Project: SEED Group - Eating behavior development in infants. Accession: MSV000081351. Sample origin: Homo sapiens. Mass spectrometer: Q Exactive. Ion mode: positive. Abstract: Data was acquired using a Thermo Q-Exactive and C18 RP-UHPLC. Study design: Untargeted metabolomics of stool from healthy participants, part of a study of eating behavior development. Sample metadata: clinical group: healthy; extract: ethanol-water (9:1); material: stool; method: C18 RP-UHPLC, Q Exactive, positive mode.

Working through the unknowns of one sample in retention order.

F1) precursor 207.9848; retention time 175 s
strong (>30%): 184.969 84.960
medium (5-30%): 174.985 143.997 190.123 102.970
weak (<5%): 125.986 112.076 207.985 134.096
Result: Likely inorganic or metal-containing ion.

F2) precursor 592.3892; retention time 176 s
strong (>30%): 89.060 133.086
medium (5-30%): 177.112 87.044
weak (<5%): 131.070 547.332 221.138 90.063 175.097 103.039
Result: Likely formula C26H54O13 ([M+NH4]+, ion C26H58NO13+).
Chance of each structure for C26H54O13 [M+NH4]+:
- CCOCCOCCOCCOCCOCCOCCOCCOCCOCCOCCOCCOCCO: 43%
- OCCOCCOCCOCCOCCOCCCCOCCOCCOCCOCCOCCOCCO: 5%
- something else: 52%
Peak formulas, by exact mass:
- m/z 87.044 C4H7O2+
- m/z 89.060 C4H9O2+
- m/z 131.070 C6H11O3+
- m/z 177.112 C8H17O4+

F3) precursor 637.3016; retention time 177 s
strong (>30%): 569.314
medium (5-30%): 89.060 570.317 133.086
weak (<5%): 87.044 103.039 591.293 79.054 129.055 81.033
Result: Small ions: 89.060 C4H9O2+. Commonly read as 89.060 (polyethylene glycol unit), though other structures fit. Candidate ion formulas, none certain: C33H49O10S+ (score 0.19, explains 95%). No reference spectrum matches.

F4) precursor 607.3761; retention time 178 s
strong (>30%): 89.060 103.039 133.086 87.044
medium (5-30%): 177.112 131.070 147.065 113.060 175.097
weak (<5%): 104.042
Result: Small ions: 131.070 C6H11O3+, 113.060 C6H9O2+, 103.039 C4H7O3+, 89.060 C4H9O2+, 87.044 C4H7O2+. Commonly read as 89.060 (polyethylene glycol unit), though other structures fit. Candidate ion formulas, none certain: C34H56O7P+ (score 0.47, explains 91%). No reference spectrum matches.

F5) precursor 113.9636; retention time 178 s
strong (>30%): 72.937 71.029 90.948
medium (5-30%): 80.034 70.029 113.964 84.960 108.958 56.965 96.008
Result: Formula: undetermined. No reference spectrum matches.

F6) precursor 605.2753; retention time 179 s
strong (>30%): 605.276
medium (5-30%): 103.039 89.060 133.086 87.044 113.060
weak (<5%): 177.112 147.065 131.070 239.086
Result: Candidate ion formulas, none certain: C23H45N2O16+ (score 0.77, explains 95%). If C23H45N2O16+: assigned ions: 177.112 C8H17O4+, 147.065 C6H11O4+, 131.070 C6H11O3+, 113.060 C6H9O2+, 103.039 C4H7O3+, 89.060 C4H9O2+, 87.044 C4H7O2+. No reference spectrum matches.

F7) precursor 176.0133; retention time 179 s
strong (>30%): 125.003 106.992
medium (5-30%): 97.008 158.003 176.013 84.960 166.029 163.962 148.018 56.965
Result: Reads as calcium adduct ion (CaC6H6N3O+).

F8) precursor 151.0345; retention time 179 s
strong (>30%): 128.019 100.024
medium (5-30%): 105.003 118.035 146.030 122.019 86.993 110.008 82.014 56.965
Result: Reads as magnesium adduct ion (MgC5H7N2O2+). A better scan would help confirm this.

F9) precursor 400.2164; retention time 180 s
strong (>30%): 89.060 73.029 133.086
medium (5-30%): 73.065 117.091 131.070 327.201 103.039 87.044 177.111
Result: Best ion formula, uncertain: C16H34NO10+.
Chance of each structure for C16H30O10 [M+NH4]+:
- O=C(O)CCOCCOCCOCCOCCOCCOCCC(=O)O: 38%
- O=COCCOCCOCCOCCOCCOCCOCCOC=O (in silico): 3%
- something else: 59%
Peak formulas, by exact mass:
- m/z 73.029 C3H5O2+
- m/z 73.065 C4H9O+
- m/z 87.044 C4H7O2+
- m/z 89.060 C4H9O2+
- m/z 103.039 C4H7O3+
- m/z 117.091 C6H13O2+
- m/z 131.070 C6H11O3+
- m/z 177.111 C8H17O4+
- m/z 327.201 C14H31O8+ (C2H3NO2 lost)

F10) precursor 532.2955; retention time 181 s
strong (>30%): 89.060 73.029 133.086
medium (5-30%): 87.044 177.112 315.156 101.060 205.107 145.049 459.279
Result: Best ion formula, uncertain: C22H46NO13+. Class: Carboxylic acids and derivatives.
Chance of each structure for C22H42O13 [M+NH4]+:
- O=C(O)CCOCCOCCOCCOCCOCCOCCOCCOCCOCCC(=O)O: 18%
- O=COCCOCCOCCOCCOCCOCCOCCOCCOCCOCCOC=O (in silico): 9%
- O=CC(=O)OCCOCCOCCOCCOCCOCCOCCOCCOCCOCCO (in silico): 3%
- something else: 70%
Peak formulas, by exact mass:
- m/z 73.029 C3H5O2+
- m/z 87.044 C4H7O2+
- m/z 89.060 C4H9O2+
- m/z 101.060 C5H9O2+
- m/z 145.049 C6H9O4+
- m/z 177.112 C8H17O4+
- m/z 205.107 C9H17O5+
- m/z 459.279 C20H43O11+ (C2H3NO2 lost)

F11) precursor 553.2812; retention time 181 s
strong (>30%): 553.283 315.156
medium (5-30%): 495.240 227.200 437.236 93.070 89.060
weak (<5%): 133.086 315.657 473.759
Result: Likely formula C23H46O13 ([M+Na]+, ion C23H46NaO13+). This ion alone may not settle the call.
Peak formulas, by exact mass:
- m/z 89.060 C4H9O2+
- m/z 93.070 C7H9+
- m/z 227.200 C14H27O2+
- m/z 495.240 C20H40NaO12+ (C3H6O lost)
- m/z 553.283 C23H46NaO13+ precursor

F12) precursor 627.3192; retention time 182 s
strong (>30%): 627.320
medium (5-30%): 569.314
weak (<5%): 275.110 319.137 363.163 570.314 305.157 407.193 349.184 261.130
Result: Best ion formula, uncertain: C26H52NaO15+. A better scan would help confirm this.
Peak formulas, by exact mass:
- m/z 261.130 C10H22NaO6+
- m/z 275.110 C10H20NaO7+
- m/z 305.157 C12H26NaO7+
- m/z 319.137 C12H24NaO8+
- m/z 363.163 C14H28NaO9+
- m/z 627.320 C26H52NaO15+ precursor

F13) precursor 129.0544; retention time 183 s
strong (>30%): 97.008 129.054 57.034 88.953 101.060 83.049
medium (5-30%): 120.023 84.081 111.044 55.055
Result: Losses from the precursor: H2O to 111.044, CO to 101.060, CH2O2 to 83.049, C2H2O3 to 55.055. Small ions: 111.044 C6H7O2+, 101.060 C5H9O2+, 83.049 C5H7O+, 57.034 C3H5O+, 55.055 C4H7+. Formula: undetermined. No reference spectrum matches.

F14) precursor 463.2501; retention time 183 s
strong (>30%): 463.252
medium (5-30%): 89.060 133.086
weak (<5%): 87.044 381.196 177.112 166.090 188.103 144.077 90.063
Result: Likely formula C20H40O10 ([M+Na]+, ion C20H40NaO10+). This ion alone may not settle the call.
Peak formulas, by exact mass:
- m/z 87.044 C4H7O2+
- m/z 89.060 C4H9O2+
- m/z 177.112 C8H17O4+
- m/z 463.252 C20H40NaO10+ precursor

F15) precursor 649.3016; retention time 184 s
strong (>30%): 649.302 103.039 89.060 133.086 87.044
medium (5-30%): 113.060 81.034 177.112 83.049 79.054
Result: Small ions: 113.060 C6H9O2+, 103.039 C4H7O3+, 89.060 C4H9O2+, 87.044 C4H7O2+, 83.049 C5H7O+, 81.034 C5H5O+, 79.054 C6H7+. Commonly read as 89.060 (polyethylene glycol unit), though other structures fit. Candidate ion formulas, none certain: C37H45O10+ (score 0.28, explains 96%). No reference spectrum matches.

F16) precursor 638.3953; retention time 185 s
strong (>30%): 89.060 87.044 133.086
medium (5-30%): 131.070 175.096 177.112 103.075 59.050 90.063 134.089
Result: Likely formula C27H56O15 ([M+NH4]+, ion C27H60NO15+).
Peak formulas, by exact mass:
- m/z 59.050 C3H7O+
- m/z 87.044 C4H7O2+
- m/z 89.060 C4H9O2+
- m/z 103.075 C5H11O2+
- m/z 131.070 C6H11O3+
- m/z 175.096 C8H15O4+
- m/z 177.112 C8H17O4+

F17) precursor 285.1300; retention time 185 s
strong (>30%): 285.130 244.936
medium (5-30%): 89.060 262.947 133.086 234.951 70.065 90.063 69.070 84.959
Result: Small ions: 89.060 C4H9O2+, 70.065 C4H8N+, 69.070 C5H9+. Commonly read as 89.060 (polyethylene glycol unit), though other structures fit. Formula: undetermined. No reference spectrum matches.

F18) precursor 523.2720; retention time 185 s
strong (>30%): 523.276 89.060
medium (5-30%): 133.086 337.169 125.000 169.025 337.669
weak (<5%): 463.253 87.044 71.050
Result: Small ions: 89.060 C4H9O2+, 87.044 C4H7O2+, 71.050 C4H7O+. Commonly read as 89.060 (polyethylene glycol unit), though other structures fit. Formula: undetermined. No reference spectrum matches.

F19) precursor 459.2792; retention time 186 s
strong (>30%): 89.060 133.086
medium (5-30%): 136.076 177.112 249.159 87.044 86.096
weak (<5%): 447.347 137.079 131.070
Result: [M+H]+ of C20H42O11, probably decaethylene glycol, OCCOCCOCCOCCOCCOCCOCCOCCOCCOCCO.
Chance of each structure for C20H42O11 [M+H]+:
- decaethylene glycol, OCCOCCOCCOCCOCCOCCOCCOCCOCCOCCO: 90%
- something else: 10%
Peak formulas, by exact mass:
- m/z 87.044 C4H7O2+
- m/z 89.060 C4H9O2+
- m/z 177.112 C8H17O4+

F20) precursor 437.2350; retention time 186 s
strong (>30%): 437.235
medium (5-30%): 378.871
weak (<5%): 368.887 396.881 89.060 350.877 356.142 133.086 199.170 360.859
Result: Ion formula C18H38NaO10+; adduct and structure open. This ion alone may not settle the call.

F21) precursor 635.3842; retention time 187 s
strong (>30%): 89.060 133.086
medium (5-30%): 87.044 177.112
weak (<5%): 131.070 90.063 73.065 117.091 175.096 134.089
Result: [M+H]+ of C28H58O15, probably HO-PEG14-OH, OCCOCCOCCOCCOCCOCCOCCOCCOCCOCCOCCOCCOCCOCCO.
Chance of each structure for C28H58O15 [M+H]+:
- HO-PEG14-OH, OCCOCCOCCOCCOCCOCCOCCOCCOCCOCCOCCOCCOCCOCCO: 83%
- something else: 17%
Peak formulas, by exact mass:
- m/z 87.044 C4H7O2+
- m/z 89.060 C4H9O2+
- m/z 177.112 C8H17O4+

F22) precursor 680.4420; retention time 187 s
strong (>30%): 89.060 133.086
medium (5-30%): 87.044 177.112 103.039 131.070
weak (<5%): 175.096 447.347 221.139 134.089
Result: Likely formula C30H62O15 ([M+NH4]+, ion C30H66NO15+).
Chance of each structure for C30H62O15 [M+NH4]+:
- CCOCCOCCOCCOCCOCCOCCOCCOCCOCCOCCOCCOCCOCCOCCO: 43%
- OCCOCCOCCOCCOCCOCCOCCCCOCCOCCOCCOCCOCCOCCOCCO: 17%
- something else: 40%
Peak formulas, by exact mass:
- m/z 87.044 C4H7O2+
- m/z 89.060 C4H9O2+
- m/z 103.039 C4H7O3+
- m/z 131.070 C6H11O3+
- m/z 177.112 C8H17O4+

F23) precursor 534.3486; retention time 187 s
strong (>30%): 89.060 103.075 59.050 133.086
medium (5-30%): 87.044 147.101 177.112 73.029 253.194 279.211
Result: [M+NH4]+ of C23H48O12, probably COCCOCCOCCOCCOCCOCCOCCOCCOCCOCCOCCO.
Chance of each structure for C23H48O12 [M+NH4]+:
- COCCOCCOCCOCCOCCOCCOCCOCCOCCOCCOCCO: 72%
- something else: 28%
Peak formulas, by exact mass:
- m/z 59.050 C3H7O+
- m/z 73.029 C3H5O2+
- m/z 87.044 C4H7O2+
- m/z 89.060 C4H9O2+
- m/z 103.075 C5H11O2+
- m/z 147.101 C7H15O3+
- m/z 177.112 C8H17O4+
- m/z 253.194 C19H25+
- m/z 279.211 C21H27+

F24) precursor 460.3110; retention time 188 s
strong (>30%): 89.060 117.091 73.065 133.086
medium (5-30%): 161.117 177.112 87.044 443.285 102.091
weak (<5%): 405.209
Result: [M+NH4]+ of C20H42O10, probably PEG-10EO, CCOCCOCCOCCOCCOCCOCCOCCOCCOCCO. Class: Organooxygen compounds.
Chance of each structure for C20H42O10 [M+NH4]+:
- PEG-10EO, CCOCCOCCOCCOCCOCCOCCOCCOCCOCCO: 74%
- something else: 26%
Peak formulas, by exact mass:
- m/z 73.065 C4H9O+
- m/z 87.044 C4H7O2+
- m/z 89.060 C4H9O2+
- m/z 117.091 C6H13O2+
- m/z 161.117 C8H17O3+
- m/z 177.112 C8H17O4+
- m/z 443.285 C20H43O10+ (NH3 lost)

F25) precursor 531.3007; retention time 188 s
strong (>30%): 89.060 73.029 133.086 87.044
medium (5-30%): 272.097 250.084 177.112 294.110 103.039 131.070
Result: Likely formula C23H46O13 ([M+H]+, ion C23H47O13+).
Chance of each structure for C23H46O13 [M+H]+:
- O=C(O)CCOCCOCCOCCOCCOCCOCCOCCOCCOCCOCCO: 7%
- COC(=O)COCCOCCOCCOCCOCCOCCOCCOCCOCCOCCO: 5%
- something else: 88%
Peak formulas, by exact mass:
- m/z 73.029 C3H5O2+
- m/z 87.044 C4H7O2+
- m/z 89.060 C4H9O2+
- m/z 103.039 C4H7O3+
- m/z 131.070 C6H11O3+
- m/z 177.112 C8H17O4+
- m/z 250.084 C13H14O5+•

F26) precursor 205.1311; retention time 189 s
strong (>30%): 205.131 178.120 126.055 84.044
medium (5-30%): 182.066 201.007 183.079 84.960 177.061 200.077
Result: Best ion formula, uncertain: C10H18N2NaO+. Some main peaks are unassigned, so the spectrum may be mixed.

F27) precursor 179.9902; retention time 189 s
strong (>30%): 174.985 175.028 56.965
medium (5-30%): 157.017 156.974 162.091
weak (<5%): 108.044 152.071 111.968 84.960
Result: Likely inorganic or metal-containing ion.

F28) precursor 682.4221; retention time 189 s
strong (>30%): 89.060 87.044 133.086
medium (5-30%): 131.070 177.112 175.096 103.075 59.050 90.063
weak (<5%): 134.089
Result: Likely formula C29H60O16 ([M+NH4]+, ion C29H64NO16+).
Peak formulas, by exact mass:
- m/z 59.050 C3H7O+
- m/z 87.044 C4H7O2+
- m/z 89.060 C4H9O2+
- m/z 103.075 C5H11O2+
- m/z 131.070 C6H11O3+
- m/z 175.096 C8H15O4+
- m/z 177.112 C8H17O4+

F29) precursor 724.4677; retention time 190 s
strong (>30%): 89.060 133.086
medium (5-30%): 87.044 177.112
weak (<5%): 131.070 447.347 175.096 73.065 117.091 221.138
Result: Best ion formula, uncertain: C32H70NO16+.
Chance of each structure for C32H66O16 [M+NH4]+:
- OCCOCCOCCOCCOCCOCCOCCOCCCCOCCOCCOCCOCCOCCOCCOCCO (in silico): 11%
- CCOCCOCCOCCOCCOCCOCCOCCOCCOCCOCCOCCOCCOCCOCCOCCO: 4%
- something else: 85%
Peak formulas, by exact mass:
- m/z 87.044 C4H7O2+
- m/z 89.060 C4H9O2+
- m/z 131.070 C6H11O3+
- m/z 177.112 C8H17O4+

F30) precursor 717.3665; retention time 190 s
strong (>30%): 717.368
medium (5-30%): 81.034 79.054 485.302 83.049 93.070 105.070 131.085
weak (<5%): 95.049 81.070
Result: Small ions: 131.085 C10H11+, 105.070 C8H9+, 93.070 C7H9+, 83.049 C5H7O+, 81.070 C6H9+, 81.034 C5H5O+, 79.054 C6H7+. Formula: undetermined. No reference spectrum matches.

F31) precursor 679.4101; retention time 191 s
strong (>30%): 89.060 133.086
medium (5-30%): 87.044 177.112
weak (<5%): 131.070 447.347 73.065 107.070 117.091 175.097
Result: [M+H]+ of C30H62O16, probably HO-PEG15-OH, OCCOCCOCCOCCOCCOCCOCCOCCOCCOCCOCCOCCOCCOCCOCCO.
Chance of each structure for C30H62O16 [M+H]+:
- HO-PEG15-OH, OCCOCCOCCOCCOCCOCCOCCOCCOCCOCCOCCOCCOCCOCCOCCO: 86%
- something else: 14%
Peak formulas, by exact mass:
- m/z 87.044 C4H7O2+
- m/z 89.060 C4H9O2+
- m/z 131.070 C6H11O3+
- m/z 177.112 C8H17O4+

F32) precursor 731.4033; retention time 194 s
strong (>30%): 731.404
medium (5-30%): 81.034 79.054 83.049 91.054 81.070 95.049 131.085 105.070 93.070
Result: Best ion formula, uncertain: C31H64NaO17+. This ion alone may not settle the call.
Peak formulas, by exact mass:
- m/z 79.054 C6H7+
- m/z 81.034 C5H5O+
- m/z 81.070 C6H9+
- m/z 83.049 C5H7O+
- m/z 91.054 C7H7+
- m/z 93.070 C7H9+
- m/z 95.049 C6H7O+
- m/z 105.070 C8H9+
- m/z 131.085 C10H11+
- m/z 731.404 C31H64NaO17+ precursor

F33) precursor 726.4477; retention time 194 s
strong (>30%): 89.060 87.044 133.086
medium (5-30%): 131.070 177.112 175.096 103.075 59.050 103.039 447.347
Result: Likely formula C31H64O17 ([M+NH4]+, ion C31H68NO17+).
Peak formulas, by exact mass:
- m/z 59.050 C3H7O+
- m/z 87.044 C4H7O2+
- m/z 89.060 C4H9O2+
- m/z 103.039 C4H7O3+
- m/z 103.075 C5H11O2+
- m/z 131.070 C6H11O3+
- m/z 175.096 C8H15O4+
- m/z 177.112 C8H17O4+

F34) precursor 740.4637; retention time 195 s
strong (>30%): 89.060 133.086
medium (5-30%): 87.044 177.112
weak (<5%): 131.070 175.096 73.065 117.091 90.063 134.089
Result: [M+NH4]+ of C32H66O17, probably HO-PEG16-OH, OCCOCCOCCOCCOCCOCCOCCOCCOCCOCCOCCOCCOCCOCCOCCOCCO.
Chance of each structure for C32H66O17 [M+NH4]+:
- HO-PEG16-OH, OCCOCCOCCOCCOCCOCCOCCOCCOCCOCCOCCOCCOCCOCCOCCOCCO: 84%
- something else: 16%
Peak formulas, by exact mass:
- m/z 87.044 C4H7O2+
- m/z 89.060 C4H9O2+
- m/z 131.070 C6H11O3+
- m/z 177.112 C8H17O4+
